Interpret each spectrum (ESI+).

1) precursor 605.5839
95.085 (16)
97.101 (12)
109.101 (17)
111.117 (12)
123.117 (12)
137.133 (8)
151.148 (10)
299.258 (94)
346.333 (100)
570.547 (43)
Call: Neutral losses: H2O + NH3 to 570.547. Small ions: 151.148 C11H19+, 137.133 C10H17+, 123.117 C9H15+, 111.117 C8H15+, 109.101 C8H13+, 97.101 C7H13+, 95.085 C7H11+. Elutes at 22.6 min.

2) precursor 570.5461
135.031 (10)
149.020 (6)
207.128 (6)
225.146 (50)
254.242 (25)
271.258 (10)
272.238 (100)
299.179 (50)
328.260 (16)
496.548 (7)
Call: Tentative composition C35H72NO4+. A better scan would help confirm this. Elutes at 22.6 min.

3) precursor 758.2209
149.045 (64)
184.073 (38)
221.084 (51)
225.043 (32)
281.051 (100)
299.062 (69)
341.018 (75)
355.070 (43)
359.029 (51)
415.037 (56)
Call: Small ions: 149.045 C5H9O5+. Elutes at 22.6 min.

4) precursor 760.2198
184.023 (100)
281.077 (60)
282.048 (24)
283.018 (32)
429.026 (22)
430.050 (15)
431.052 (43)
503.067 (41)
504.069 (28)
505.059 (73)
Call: Reads as siloxane background ion. A better scan would help confirm this. Estimated probability 0.93. Elutes at 22.6 min.

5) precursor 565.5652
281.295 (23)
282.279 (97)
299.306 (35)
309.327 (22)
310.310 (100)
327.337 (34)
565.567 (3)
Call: Likely N-[2-(hexadecanoylamino)ethyl]octadecanamide, CCCCCCCCCCCCCCCCCC(=O)NCCNC(=O)CCCCCCCCCCCCCCC or a close isomer (C36H72N2O2, [M+H]+). Likely class: Fatty Acyls. Estimated probability 0.73. Elutes at 22.8 min.
Fragment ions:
- 565.567 precursor
- 327.337 C20H43N2O+
- 310.310 C20H40NO+
- 309.327 C20H41N2+
- 299.306 C18H39N2O+
- 282.279 C18H36NO+
- 281.295 C18H37N2+
Candidates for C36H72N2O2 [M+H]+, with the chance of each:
- N-[2-(hexadecanoylamino)ethyl]octadecanamide, CCCCCCCCCCCCCCCCCC(=O)NCCNC(=O)CCCCCCCCCCCCCCC (73%)
- other (27%)

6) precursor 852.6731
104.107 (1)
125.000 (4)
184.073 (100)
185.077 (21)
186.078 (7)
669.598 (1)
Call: Likely the lipid PC O-42:5 (C50H92NO7P, [M+H]+). The selected precursor is its M+2 isotope peak. Estimated probability 0.77. Elutes at 22.9 min.

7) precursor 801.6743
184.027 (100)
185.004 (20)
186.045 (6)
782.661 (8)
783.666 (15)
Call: Tentative composition C46H92N2O6P+. The selected precursor is its M+2 isotope peak. Elutes at 22.9 min.

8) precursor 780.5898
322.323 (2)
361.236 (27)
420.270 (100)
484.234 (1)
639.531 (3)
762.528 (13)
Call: Tentative composition C45H83NO7P+. A better scan would help confirm this. Elutes at 23.0 min.

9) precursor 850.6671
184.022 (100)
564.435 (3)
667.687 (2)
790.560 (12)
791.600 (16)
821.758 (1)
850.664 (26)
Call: Tentative composition C50H93NO7P+. A better scan would help confirm this. Elutes at 23.0 min.

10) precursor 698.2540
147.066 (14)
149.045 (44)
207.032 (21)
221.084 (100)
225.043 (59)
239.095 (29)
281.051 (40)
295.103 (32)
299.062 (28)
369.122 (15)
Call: Small ions: 149.045 C5H9O5+, 147.066 C6H11O4+. Elutes at 23.0 min.

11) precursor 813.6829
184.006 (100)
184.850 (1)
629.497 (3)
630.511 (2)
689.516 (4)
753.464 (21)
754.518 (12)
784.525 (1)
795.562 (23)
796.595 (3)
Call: Ion formula C47H94N2O6P+; adduct and structure open. A better scan would help confirm this. Elutes at 23.1 min.

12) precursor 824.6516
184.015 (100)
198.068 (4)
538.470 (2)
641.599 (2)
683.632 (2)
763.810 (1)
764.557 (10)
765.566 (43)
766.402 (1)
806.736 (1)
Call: Likely formula C48H90NO7P ([M+H]+, ion C48H91NO7P+). A better scan would help confirm this. Estimated probability 0.79. Elutes at 23.1 min.
Fragment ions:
- 184.015 C7H7NO3P+

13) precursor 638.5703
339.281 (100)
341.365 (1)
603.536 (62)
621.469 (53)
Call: Tentative composition C39H76NO5+. Much of the strong signal is not assigned to this ion. Elutes at 23.3 min.

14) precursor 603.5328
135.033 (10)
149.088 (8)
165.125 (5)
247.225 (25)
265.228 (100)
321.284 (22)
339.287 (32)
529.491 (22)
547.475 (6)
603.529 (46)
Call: Tentative composition C39H71O4+. A better scan would help confirm this. Much of the strong signal is not assigned to this ion. Elutes at 23.3 min.

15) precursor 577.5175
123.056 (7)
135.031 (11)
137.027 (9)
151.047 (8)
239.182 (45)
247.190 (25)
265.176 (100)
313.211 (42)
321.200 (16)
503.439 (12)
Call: Tentative composition C37H69O4+. A better scan would help confirm this. Much of the strong signal is not assigned to this ion. Elutes at 23.3 min.

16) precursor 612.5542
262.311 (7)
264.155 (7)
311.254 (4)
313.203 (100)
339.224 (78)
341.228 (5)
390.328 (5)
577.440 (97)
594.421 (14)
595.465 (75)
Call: Ion formula C37H74NO5+; adduct and structure open. A better scan would help confirm this. Elutes at 23.4 min.

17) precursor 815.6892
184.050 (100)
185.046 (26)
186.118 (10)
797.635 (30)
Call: A weak lead: SM 42:2;O2, C47H93N2O6P, [M+H]+. The selected precursor is its M+2 isotope peak. Estimated probability 0.61. Elutes at 23.4 min.

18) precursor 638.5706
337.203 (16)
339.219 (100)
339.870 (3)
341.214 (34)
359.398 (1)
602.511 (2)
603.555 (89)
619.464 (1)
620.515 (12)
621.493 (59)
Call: Tentative composition C39H76NO5+. Elutes at 23.4 min.

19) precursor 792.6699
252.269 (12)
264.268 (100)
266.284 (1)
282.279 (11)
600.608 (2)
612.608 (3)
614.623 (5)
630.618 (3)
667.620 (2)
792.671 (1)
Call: Likely the lipid HexCer 42:2;O2 (C48H91NO8, [M+H-H2O]+). Estimated probability 0.82. Elutes at 23.5 min.
Fragment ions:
- 792.671 precursor
- 614.623 C42H80NO+ loss of C6H10O6
- 282.279 C18H36NO+
- 264.268 C18H34N+
- 252.269 C17H34N+

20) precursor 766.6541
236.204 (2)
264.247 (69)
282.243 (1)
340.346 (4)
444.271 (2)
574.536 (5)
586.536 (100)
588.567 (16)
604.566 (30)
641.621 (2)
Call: Ion formula C46H88NO7+; adduct and structure open. A better scan would help confirm this. Elutes at 23.5 min.

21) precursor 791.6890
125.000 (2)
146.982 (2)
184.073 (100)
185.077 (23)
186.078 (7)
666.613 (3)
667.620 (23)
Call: A weak lead: SM 40:0;O2, C45H93N2O6P, [M+H]+. The selected precursor is its M+2 isotope peak. Estimated probability 0.54. Elutes at 23.6 min.

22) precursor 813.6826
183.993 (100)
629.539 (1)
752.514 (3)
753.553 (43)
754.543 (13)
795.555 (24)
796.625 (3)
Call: Tentative composition C47H94N2O6P+. A better scan would help confirm this. Elutes at 23.6 min.

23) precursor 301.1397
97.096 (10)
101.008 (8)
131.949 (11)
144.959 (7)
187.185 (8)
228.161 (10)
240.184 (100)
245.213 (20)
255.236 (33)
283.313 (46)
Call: Tentative composition C16H22NaO4+. Another ion of the same compound would help confirm this. Elutes at 23.7 min.

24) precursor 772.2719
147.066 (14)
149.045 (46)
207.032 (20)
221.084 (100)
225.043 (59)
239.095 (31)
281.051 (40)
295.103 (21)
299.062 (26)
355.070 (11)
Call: Small ions: 149.045 C5H9O5+, 147.066 C6H11O4+. Elutes at 23.8 min.

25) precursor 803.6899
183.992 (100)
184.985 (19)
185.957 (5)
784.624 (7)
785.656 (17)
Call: Tentative composition C46H94N2O6P+. The selected precursor is its M+2 isotope peak. Estimated probability 0.60. Elutes at 23.9 min.

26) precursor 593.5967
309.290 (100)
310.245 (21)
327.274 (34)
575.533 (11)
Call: Tentative composition C38H77N2O2+. A better scan would help confirm this. Estimated probability 0.82. Elutes at 23.9 min.
Fragment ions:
- 309.290 C19H37N2O+
Candidates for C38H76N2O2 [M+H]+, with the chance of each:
- CCCCCCCCCCCCCCCCCC(=O)NCCNC(=O)CCCCCCCCCCCCCCCCC (24%)
- other (76%)

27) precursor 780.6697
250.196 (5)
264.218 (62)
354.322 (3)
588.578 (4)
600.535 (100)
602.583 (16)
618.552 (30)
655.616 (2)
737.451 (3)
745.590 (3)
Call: Ion formula C47H90NO7+; adduct and structure open. A better scan would help confirm this. Elutes at 24.0 min.

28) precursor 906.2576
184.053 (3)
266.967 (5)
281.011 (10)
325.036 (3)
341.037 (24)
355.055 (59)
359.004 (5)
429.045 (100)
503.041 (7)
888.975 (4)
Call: Reads as siloxane background ion. A better scan would help confirm this. Estimated probability 0.93. Elutes at 24.0 min.

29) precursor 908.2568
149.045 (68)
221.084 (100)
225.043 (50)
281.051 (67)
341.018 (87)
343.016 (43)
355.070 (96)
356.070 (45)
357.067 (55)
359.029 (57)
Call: Small ions: 149.045 C5H9O5+. Elutes at 24.0 min.

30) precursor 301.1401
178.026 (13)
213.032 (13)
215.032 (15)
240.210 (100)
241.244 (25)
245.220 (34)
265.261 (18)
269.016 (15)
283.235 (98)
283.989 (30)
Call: Ion formula C16H22NaO4+; adduct and structure open. Another ion of the same compound would help confirm this. Elutes at 24.1 min.

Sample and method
Mass spectrometer: LTQ Velos ETD
Method: LC-MS/MS lipidomics positive mode
Run type: pooled QC
Data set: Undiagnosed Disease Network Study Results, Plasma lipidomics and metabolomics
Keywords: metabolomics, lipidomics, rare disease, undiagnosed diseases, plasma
